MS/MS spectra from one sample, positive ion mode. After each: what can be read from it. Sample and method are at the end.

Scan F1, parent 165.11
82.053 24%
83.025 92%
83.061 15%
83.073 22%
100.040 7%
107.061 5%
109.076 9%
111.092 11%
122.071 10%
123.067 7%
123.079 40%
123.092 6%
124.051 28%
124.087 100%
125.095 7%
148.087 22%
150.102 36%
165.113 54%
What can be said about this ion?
Low-mass fragments fit 111.092 C6H11N2+, 83.061 C4H7N2+. No formula scored well. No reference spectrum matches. RT = 11.3 min

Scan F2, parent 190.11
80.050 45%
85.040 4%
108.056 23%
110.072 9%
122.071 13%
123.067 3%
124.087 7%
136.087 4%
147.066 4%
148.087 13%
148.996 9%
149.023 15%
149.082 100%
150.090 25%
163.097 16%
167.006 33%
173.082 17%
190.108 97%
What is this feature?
Low-mass fragments fit 149.082 C7H9N4+, 148.087 C8H10N3+, 122.071 C6H8N3+. No formula scored well. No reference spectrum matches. RT = 11.4 min

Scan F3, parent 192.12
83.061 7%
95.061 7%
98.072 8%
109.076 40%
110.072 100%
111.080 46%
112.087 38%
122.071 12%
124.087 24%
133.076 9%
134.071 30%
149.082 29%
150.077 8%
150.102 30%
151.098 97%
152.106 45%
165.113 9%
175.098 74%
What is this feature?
Low-mass fragments fit 112.087 C5H10N3+. No formula scored well. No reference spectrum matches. RT = 11.4 min

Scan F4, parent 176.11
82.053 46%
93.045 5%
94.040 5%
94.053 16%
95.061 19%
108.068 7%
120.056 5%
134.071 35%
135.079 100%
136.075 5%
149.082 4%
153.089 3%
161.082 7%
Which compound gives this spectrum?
No formula scored well. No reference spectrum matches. RT = 11.4 min

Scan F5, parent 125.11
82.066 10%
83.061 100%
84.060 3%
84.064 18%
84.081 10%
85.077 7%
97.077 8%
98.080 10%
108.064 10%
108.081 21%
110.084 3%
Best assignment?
Low-mass fragments fit 82.066 C5H8N+. No formula scored well. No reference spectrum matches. RT = 11.4 min

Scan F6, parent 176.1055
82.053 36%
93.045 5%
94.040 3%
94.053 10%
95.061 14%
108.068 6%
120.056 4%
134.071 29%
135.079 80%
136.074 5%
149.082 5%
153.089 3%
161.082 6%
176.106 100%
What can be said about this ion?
Low-mass fragments fit 149.082 C7H9N4+, 134.071 C7H8N3+, 120.056 C6H6N3+. No formula scored well. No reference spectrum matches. RT = 11.5 min

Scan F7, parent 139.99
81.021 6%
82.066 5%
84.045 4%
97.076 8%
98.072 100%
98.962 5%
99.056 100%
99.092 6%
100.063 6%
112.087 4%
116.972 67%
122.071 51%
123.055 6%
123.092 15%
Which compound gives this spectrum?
No formula scored well. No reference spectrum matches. RT = 11.5 min

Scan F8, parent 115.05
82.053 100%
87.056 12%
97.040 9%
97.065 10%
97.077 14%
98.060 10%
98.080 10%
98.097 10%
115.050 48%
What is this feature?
Low-mass fragments fit 97.040 C4H5N2O+, 87.056 C3H7N2O+. No formula scored well. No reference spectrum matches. RT = 11.5 min

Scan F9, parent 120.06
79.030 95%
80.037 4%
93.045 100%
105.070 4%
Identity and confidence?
No formula scored well. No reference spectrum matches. RT = 11.5 min

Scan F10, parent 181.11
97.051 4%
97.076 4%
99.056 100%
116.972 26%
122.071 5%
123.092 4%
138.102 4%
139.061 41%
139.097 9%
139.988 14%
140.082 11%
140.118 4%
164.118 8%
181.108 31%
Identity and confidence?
Low-mass fragments fit 140.082 C6H10N3O+, 139.061 C5H7N4O+, 99.056 C4H7N2O+. No formula scored well. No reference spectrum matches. RT = 11.5 min

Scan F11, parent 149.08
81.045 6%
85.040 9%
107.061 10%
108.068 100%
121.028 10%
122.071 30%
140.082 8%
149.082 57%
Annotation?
Low-mass fragments fit 81.045 C4H5N2+. No formula scored well. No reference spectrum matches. RT = 11.6 min

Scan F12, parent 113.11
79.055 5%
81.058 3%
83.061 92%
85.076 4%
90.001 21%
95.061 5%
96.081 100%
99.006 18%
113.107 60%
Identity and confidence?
No formula scored well. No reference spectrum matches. RT = 11.6 min

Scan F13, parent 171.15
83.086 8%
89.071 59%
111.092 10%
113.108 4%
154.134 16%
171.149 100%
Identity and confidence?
Low-mass fragments fit 113.108 C6H13N2+, 111.092 C6H11N2+, 89.071 C3H9N2O+, 83.086 C6H11+. No formula scored well. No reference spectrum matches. RT = 11.6 min

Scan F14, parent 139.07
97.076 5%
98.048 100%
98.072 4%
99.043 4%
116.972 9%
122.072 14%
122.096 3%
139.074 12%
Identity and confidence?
No formula scored well. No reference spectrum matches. RT = 11.6 min

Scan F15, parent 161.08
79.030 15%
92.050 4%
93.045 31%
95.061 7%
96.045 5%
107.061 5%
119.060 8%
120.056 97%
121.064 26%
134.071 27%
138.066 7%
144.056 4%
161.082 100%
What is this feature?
Low-mass fragments fit 119.060 C7H7N2+, 107.061 C6H7N2+, 95.061 C5H7N2+, 93.045 C5H5N2+, 79.030 C4H3N2+. No formula scored well. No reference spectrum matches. RT = 11.6 min

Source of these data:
Organism: Homo sapiens
Acquired on: Q Exactive
Material: feces
Method: Q Exactive
Project: AMG SeedGrant
Accession: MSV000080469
